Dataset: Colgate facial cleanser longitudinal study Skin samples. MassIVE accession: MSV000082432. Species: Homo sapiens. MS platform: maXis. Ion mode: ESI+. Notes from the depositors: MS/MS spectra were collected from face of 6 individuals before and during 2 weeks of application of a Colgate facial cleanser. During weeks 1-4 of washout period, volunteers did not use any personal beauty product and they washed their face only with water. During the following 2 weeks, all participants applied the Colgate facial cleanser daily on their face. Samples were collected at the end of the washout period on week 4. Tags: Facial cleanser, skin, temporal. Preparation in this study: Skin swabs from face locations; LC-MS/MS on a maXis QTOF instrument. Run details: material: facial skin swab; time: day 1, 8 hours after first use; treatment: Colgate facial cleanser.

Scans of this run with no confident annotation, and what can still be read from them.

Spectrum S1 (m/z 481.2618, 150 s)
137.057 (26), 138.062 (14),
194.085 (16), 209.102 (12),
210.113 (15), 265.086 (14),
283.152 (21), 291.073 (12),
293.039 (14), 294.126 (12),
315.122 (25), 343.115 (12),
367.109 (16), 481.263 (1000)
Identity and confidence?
The ion is C20H42NaO11+. Another ion of the same compound would help confirm this.

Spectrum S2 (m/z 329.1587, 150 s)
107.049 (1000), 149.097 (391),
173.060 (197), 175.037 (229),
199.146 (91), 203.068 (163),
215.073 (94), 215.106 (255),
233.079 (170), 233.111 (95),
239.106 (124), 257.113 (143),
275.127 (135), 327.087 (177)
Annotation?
Precursor loses 3 H2O to 275.127, C6H12O6 to 149.097. Likely formula C16H24O7 ([M+H]+, ion C16H25O7+). This scan alone may not settle the call. Estimated probability 0.81.
Candidates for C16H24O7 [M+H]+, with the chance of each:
- Rhododendrin, CC(CCc1ccc(O)cc1)OC1OC(CO)C(O)C(O)C1O 0.33
- CC(O)CCc1ccc(OC2OC(CO)C(O)C(O)C2O)cc1 0.10
- something else 0.57

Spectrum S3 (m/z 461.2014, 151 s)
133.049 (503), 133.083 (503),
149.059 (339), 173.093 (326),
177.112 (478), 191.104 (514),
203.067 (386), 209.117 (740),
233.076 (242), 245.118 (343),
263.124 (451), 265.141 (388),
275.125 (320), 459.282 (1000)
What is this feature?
Assigned ions: 209.117 C12H17O3+, 191.104 C12H15O2+. The ion is C21H33O11+. Estimated probability 0.99.

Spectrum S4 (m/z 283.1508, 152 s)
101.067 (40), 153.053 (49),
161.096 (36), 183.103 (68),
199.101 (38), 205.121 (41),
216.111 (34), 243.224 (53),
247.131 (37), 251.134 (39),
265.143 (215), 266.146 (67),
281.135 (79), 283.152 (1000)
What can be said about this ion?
Tentative composition C15H23O5+. This scan alone may not settle the call.

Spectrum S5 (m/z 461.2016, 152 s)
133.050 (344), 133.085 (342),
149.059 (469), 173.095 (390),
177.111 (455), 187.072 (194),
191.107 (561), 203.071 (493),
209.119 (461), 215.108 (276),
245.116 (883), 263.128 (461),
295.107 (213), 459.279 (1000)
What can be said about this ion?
The ion is C21H33O11+. This scan alone may not settle the call.

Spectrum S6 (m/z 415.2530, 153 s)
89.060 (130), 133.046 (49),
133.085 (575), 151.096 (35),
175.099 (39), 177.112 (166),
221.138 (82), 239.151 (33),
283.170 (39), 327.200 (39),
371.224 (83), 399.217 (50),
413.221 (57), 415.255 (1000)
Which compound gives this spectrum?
By mass alone: 89.060 C4H9O2+. Often a marker: 89.060 (polyethylene glycol unit); isomers are possible. Formula: undetermined. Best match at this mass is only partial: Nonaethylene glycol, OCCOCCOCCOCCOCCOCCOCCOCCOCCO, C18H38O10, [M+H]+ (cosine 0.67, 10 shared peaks).

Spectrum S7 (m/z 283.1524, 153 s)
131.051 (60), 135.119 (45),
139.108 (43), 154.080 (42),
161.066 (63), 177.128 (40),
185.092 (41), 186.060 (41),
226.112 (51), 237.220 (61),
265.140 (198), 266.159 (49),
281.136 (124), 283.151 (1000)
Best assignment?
Precursor loses H2O to 265.140. Tentative composition C15H23O5+. This scan alone may not settle the call.

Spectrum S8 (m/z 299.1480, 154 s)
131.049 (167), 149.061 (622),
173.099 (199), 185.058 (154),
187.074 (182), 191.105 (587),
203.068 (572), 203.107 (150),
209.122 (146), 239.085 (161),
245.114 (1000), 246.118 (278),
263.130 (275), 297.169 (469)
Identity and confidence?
Precursor loses 3 H2O to 245.114. Tentative composition C15H23O6+. This scan alone may not settle the call. Estimated probability 0.78.

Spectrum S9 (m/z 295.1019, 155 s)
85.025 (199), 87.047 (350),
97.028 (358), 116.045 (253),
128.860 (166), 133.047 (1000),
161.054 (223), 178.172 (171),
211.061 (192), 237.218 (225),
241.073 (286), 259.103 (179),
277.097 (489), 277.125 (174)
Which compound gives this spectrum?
Likely formula C11H18O9 ([M+H]+, ion C11H19O9+). Some main peaks are unassigned, so the spectrum may be mixed.

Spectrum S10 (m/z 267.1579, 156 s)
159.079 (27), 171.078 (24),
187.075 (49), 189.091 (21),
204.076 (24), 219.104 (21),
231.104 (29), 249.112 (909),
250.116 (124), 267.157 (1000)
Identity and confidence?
Tentative composition C15H23O4+. This scan alone may not settle the call. Some main peaks are unassigned, so the spectrum may be mixed.

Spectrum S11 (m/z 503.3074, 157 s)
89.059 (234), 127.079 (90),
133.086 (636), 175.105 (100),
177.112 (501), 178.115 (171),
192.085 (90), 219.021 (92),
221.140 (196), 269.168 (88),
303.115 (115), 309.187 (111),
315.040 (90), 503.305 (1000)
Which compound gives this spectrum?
Assigned ions: 309.187 C14H29O7+, 177.112 C8H17O4+, 133.086 C6H13O3+, 89.059 C4H9O2+. Likely undecaethylene glycol, OCCOCCOCCOCCOCCOCCOCCOCCOCCOCCOCCO (C22H46O12, [M+H]+).

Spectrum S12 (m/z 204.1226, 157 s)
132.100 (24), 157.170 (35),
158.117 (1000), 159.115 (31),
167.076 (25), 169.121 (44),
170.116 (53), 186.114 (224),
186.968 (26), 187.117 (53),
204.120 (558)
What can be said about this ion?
Precursor loses CH2O2 to 158.117. The ion is C9H18NO4+. This scan alone may not settle the call. Estimated probability 0.98.

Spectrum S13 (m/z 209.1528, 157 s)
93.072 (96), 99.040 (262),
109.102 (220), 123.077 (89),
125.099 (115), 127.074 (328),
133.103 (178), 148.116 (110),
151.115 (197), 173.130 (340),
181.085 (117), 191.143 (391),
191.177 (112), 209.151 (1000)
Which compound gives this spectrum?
Likely formula C13H20O2 ([M+H]+, ion C13H21O2+).

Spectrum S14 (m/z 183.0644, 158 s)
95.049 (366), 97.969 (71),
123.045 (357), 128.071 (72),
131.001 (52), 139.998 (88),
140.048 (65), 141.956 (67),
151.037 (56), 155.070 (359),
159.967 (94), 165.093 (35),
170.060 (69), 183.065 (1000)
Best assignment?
Precursor loses CO to 155.070, CH4O to 151.037. Likely Syringaldehyde, COc1cc(C=O)cc(OC)c1O (C9H10O4, [M+H]+). This scan alone may not settle the call. Estimated probability 0.76.
Candidates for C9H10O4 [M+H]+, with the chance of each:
- Syringaldehyde, COc1cc(C=O)cc(OC)c1O 0.76
- something else 0.24

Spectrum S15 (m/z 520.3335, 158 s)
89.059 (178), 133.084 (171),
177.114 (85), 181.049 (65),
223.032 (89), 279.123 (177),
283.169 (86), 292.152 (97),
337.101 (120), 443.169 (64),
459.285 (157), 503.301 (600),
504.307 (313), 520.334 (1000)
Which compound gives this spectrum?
Fragments: 503.301 C22H47O12+, 283.169 C19H23O2+, 181.049 C9H9O4+, 133.084 C6H13O3+, 89.059 C4H9O2+. [M+NH4]+ of C22H46O12; probably undecaethylene glycol, OCCOCCOCCOCCOCCOCCOCCOCCOCCOCCOCCO or a near isomer. Estimated probability 0.75.
Candidates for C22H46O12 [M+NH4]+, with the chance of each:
- undecaethylene glycol, OCCOCCOCCOCCOCCOCCOCCOCCOCCOCCOCCO 0.43
- something else 0.57

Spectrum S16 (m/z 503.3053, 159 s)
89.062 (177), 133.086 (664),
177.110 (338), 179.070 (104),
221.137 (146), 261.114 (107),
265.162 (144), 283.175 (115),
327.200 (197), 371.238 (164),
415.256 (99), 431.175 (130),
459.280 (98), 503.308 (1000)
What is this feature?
Formula: undetermined. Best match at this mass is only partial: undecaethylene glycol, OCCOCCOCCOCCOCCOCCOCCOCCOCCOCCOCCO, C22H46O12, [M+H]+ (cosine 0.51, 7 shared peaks).

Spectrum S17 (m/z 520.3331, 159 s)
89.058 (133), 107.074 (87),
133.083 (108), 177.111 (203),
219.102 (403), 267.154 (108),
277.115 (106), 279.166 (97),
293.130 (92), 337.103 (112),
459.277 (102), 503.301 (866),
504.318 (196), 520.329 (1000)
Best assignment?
The ion is C22H50NO12+. This scan alone may not settle the call. Estimated probability 0.94.

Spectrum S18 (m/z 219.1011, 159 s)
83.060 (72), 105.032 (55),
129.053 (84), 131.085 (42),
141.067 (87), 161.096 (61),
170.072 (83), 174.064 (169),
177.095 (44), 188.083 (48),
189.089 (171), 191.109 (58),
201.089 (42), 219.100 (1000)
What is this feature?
Precursor loses H2O to 201.089, CH2O to 189.089. Main product ions: 189.089 C12H13O2+, 161.096 C11H13O+, 129.053 C6H9O3+. The ion is C13H15O3+.

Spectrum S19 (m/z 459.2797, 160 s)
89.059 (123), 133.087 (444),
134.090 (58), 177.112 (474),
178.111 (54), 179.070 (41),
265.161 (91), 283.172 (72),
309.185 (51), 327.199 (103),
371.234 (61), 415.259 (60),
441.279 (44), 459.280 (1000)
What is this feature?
Likely decaethylene glycol, OCCOCCOCCOCCOCCOCCOCCOCCOCCOCCO (C20H42O11, [M+H]+). Estimated probability 0.83.
Candidates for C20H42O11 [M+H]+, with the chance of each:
- decaethylene glycol, OCCOCCOCCOCCOCCOCCOCCOCCOCCOCCO 0.83
- something else 0.17

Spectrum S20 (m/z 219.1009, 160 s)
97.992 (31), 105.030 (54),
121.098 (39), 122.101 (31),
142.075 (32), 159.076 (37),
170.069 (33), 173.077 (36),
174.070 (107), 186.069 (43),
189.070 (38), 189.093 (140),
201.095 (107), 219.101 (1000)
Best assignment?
The ion is C13H15O3+. This scan alone may not settle the call.

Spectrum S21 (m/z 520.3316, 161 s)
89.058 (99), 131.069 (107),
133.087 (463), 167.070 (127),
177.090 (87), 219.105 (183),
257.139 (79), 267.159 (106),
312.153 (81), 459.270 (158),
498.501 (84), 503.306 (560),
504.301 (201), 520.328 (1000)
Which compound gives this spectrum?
Tentative composition C22H50NO12+. Estimated probability 0.75.

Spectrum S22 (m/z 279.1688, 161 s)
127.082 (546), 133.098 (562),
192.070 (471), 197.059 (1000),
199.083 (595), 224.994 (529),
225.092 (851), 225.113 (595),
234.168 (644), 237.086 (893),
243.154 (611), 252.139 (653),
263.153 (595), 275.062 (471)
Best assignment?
The ion is C15H23N2O3+. This scan alone may not settle the call.

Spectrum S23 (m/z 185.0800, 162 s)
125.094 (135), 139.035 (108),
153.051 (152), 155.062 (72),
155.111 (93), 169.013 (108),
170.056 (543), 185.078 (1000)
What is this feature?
Tentative composition C9H13O4+. Estimated probability 0.57.
Candidates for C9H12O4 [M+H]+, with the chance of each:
- ubiquinol-0, COc1c(O)cc(C)c(O)c1OC 0.27
- 4-ethyl-5-methoxybenzene-1,2,3-triol, CCc1c(OC)cc(O)c(O)c1O 0.03
- something else 0.70

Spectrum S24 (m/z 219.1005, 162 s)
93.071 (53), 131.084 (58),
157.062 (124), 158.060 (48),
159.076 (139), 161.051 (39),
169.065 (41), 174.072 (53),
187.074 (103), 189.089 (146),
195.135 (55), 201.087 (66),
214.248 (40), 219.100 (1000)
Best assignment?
Precursor loses CH2O to 189.089, CH4O to 187.074. Likely formula C13H14O3 ([M+H]+, ion C13H15O3+).

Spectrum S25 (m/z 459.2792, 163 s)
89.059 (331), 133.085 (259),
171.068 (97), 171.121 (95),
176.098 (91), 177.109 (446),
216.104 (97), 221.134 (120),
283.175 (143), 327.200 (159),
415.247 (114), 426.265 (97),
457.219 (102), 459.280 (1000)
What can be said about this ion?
The ion is C20H43O11+.

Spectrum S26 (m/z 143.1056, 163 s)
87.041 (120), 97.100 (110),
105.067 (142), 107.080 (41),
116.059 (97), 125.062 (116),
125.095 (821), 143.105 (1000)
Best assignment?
Precursor loses H2O to 125.095, CH2O2 to 97.100. Likely formula C8H14O2 ([M+H]+, ion C8H15O2+). This scan alone may not settle the call. Estimated probability 0.81.
Candidates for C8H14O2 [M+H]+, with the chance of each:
- CCCC1CCCC(=O)O1 0.20
- 5-hydroxyoct-3-enal, CCCC(O)C=CCC=O 0.08
- gamma-Octanolactone, CCCCC1CCC(=O)O1 0.08
- something else 0.64

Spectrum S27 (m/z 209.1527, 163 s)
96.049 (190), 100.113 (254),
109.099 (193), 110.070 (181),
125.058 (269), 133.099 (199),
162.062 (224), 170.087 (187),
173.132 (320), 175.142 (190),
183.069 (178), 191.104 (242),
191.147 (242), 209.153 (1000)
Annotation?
Likely formula C13H20O2 ([M+H]+, ion C13H21O2+).

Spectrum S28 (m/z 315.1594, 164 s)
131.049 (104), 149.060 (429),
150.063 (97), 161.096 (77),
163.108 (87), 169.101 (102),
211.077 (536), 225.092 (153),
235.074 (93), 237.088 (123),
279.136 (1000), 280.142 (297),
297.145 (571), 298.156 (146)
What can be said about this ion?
Precursor loses 2 H2O to 279.136, C6H10O4 to 169.101. Likely formula C19H22O4 ([M+H]+, ion C19H23O4+). Estimated probability 0.76.

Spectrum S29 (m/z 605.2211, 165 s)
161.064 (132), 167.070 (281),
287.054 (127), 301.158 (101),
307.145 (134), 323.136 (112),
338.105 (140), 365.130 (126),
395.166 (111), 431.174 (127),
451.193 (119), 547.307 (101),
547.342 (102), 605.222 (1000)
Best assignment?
Tentative composition C28H38NaO13+. This scan alone may not settle the call. Estimated probability 0.79.
